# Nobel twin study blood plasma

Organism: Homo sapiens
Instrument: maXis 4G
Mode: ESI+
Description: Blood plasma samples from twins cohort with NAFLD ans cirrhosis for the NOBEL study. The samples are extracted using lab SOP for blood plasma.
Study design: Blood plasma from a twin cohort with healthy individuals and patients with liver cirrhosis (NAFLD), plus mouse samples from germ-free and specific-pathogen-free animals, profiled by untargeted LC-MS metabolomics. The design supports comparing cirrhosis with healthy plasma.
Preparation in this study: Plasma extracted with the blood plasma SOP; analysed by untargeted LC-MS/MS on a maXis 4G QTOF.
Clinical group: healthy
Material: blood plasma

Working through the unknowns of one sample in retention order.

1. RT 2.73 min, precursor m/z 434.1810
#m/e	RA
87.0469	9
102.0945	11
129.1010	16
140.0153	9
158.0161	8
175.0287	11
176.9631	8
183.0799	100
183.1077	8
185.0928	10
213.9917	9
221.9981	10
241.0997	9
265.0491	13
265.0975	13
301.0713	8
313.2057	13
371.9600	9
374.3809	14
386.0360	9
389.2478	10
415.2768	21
Best ion formula, uncertain: C22H28NO8+.

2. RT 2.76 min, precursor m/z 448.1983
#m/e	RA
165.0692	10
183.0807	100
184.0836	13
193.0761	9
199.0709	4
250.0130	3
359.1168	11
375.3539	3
Best ion formula, uncertain: C23H30NO8+. This scan alone may not settle the call.
Annotated peaks: 183.0807: C13H11O+; 165.0692: C13H9+

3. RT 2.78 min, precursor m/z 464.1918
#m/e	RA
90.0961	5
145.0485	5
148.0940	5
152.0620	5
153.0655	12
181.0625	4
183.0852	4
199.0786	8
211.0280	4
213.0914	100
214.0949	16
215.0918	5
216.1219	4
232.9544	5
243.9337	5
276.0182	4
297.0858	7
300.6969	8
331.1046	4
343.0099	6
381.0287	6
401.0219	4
Best ion formula, uncertain: C23H30NO9+.
Annotated peaks: 215.0918: C10H15O5+; 213.0914: C14H13O2+

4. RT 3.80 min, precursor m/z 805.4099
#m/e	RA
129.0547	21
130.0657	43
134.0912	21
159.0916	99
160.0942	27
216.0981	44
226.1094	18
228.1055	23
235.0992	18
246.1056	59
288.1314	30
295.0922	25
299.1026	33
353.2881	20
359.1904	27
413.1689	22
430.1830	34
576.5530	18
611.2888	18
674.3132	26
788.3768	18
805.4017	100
Small ions: 159.0916 C10H11N2+, 130.0657 C9H8N+, 129.0547 C6H9O3+. Often a marker: 159.0916 (tryptophan immonium), 130.0657 (indole methylene); isomers are possible. No confident formula. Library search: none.

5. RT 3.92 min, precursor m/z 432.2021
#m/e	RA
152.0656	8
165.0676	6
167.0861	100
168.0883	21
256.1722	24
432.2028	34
Best ion formula, uncertain: C23H30NO7+. This scan alone may not settle the call.
Annotated peaks: 432.2028: C23H30NO7+ (precursor); 167.0861: C13H11+

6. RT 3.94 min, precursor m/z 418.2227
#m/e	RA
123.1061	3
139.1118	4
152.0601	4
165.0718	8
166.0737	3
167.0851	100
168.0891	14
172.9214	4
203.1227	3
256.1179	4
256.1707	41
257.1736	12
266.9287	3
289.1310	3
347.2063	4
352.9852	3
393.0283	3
Best ion formula, uncertain: C23H32NO6+. This scan alone may not settle the call.
Annotated peaks: 167.0851: C13H11+

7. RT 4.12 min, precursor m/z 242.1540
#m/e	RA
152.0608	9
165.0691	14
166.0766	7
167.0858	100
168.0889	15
Best ion formula, uncertain: C16H20NO+. This scan alone may not settle the call.
Annotated peaks: 167.0858: C13H11+ loss of C3H9NO; 165.0691: C13H9+ loss of C3H11NO

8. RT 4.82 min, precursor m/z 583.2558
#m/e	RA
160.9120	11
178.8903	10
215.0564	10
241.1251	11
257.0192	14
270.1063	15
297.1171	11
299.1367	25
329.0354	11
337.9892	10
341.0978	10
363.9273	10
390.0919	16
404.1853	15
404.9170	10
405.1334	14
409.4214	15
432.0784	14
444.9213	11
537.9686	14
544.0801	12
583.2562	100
Best ion formula, uncertain: C33H35N4O6+.

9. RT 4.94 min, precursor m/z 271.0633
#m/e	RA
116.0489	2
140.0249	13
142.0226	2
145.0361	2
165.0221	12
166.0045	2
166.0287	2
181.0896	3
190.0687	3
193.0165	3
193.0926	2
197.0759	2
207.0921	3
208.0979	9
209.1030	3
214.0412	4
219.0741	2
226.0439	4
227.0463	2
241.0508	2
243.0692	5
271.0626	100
[M+H]+ of C15H11ClN2O; best candidate, uncertain: Nordiazepam, OC1=Nc2ccc(Cl)cc2C(c2ccccc2)=NC1. This scan alone may not settle the call.
Candidates for C15H11ClN2O [M+H]+, with the chance of each: Nordiazepam, OC1=Nc2ccc(Cl)cc2C(c2ccccc2)=NC1 0.52; 5-(2-chlorophenyl)-1,3-dihydro-1,4-benzodiazepin-2-one, O=C1CN=C(c2ccccc2Cl)c2ccccc2N1 0.11; 8-chloro-5-phenyl-1,3-dihydro-1,4-benzodiazepin-2-one, O=C1CN=C(c2ccccc2)c2ccc(Cl)cc2N1 0.06; 6-chloro-5-phenyl-1,3-dihydro-1,4-benzodiazepin-2-one, O=C1CN=C(c2ccccc2)c2c(Cl)cccc2N1 0.04; something else 0.27
Annotated peaks: 271.0626: C15H12ClN2O+ (precursor); 243.0692: C14H12ClN2+ loss of CO; 214.0412: C13H9ClN+ loss of C2H3NO; 207.0921: C14H11N2+ loss of CHClO; 193.0165: C9H6ClN2O+ loss of C6H6; 181.0896: C13H11N+•; 166.0045: C8H5ClNO+; 165.0221: C8H6ClN2+; 116.0489: C8H6N+

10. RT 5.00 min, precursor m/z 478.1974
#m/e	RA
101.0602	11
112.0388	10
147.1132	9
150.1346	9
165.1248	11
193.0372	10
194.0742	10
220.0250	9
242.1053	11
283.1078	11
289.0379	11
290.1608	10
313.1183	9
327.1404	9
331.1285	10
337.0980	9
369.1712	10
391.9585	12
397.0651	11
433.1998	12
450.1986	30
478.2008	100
Small ions: 147.1132 C6H15N2O2+, 112.0388 C5H6NO2+, 101.0602 C5H9O2+. No confident formula. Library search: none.

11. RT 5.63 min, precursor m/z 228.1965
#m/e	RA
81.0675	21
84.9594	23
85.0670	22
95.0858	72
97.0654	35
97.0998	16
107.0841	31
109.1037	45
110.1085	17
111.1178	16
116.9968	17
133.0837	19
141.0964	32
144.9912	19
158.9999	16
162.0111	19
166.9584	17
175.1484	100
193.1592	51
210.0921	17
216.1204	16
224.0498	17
Precursor loses H2O + NH3 to 193.1592. Small ions: 95.0858 C7H11+. Formula candidates: C13H26NO2+ 0.18. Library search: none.

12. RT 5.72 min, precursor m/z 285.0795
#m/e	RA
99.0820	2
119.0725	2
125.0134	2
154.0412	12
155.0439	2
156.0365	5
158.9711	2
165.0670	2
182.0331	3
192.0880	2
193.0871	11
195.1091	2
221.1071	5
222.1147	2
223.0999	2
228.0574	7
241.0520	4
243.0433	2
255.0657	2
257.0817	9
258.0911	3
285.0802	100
Ion C16H14ClN2O+, likely [M+H]+ of C16H13ClN2O; structure open.

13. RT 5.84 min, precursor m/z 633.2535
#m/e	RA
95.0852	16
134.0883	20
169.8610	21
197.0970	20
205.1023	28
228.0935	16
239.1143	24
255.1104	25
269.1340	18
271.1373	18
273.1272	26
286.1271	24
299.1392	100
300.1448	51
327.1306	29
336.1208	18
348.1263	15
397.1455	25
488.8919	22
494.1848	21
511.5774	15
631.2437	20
Small ions: 95.0852 C7H11+. No confident formula. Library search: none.

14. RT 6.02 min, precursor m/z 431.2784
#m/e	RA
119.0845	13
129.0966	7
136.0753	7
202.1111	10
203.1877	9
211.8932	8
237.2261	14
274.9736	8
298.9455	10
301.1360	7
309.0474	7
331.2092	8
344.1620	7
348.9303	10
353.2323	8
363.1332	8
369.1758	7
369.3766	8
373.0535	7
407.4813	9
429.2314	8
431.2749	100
Precursor loses C6H6 to 353.2323. Small ions: 136.0753 C8H10NO+. Often a marker: 136.0753 (tyrosine immonium); isomers are possible. No confident formula. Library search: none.

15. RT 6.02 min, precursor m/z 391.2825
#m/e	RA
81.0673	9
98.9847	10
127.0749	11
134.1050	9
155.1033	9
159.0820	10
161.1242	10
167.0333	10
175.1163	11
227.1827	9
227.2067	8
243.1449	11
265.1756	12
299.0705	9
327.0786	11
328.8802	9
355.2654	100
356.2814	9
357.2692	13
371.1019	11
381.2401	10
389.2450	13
Small ions: 127.0749 C7H11O2+. No confident formula. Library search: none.

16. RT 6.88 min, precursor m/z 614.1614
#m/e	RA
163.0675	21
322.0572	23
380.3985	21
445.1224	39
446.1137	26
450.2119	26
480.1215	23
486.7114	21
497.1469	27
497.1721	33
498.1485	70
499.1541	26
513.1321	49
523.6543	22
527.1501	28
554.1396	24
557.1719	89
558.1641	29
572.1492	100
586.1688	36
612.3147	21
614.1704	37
Precursor loses C2H2O to 572.1492, C2H4O2 to 554.1396. No confident formula. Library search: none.

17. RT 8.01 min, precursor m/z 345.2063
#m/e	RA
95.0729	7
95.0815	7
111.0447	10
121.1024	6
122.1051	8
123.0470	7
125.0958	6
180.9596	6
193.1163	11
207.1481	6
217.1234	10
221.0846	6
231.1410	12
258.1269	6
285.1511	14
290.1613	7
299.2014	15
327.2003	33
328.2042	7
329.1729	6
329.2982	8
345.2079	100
Ion C21H29O4+, likely [M+H]+ of C21H28O4; structure open.

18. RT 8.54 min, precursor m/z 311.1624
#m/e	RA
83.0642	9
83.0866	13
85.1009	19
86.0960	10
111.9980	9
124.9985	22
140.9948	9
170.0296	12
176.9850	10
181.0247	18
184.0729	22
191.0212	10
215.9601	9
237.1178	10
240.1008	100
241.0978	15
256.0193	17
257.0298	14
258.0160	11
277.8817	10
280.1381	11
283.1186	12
Small ions: 86.0960 C5H12N+, 85.1009 C6H13+. No confident formula. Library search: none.

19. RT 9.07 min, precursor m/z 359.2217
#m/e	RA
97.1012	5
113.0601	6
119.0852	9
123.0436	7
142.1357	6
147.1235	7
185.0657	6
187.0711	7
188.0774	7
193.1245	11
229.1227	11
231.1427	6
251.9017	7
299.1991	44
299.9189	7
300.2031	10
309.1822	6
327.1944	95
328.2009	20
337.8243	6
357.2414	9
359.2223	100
Ion C22H31O4+, likely [M+H]+ of C22H30O4; structure open.
Annotated peaks: 359.2223: C22H31O4+ (precursor); 327.1944: C21H27O3+ loss of CH4O; 229.1227: C15H17O2+; 123.0436: C7H7O2+; 119.0852: C9H11+; 113.0601: C6H9O2+; 97.1012: C7H13+

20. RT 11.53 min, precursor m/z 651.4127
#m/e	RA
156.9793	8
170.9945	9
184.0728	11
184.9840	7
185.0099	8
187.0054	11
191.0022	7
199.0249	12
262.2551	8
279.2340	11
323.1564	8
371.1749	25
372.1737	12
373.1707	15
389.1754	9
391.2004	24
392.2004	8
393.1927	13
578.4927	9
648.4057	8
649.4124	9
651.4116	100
No confident formula. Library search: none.

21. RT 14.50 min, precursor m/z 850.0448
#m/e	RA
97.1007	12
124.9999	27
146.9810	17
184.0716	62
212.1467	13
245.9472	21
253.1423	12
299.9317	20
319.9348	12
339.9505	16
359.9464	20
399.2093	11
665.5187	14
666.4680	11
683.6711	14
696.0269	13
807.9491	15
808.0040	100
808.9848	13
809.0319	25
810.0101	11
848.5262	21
Small ions: 97.1007 C7H13+. No confident formula. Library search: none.
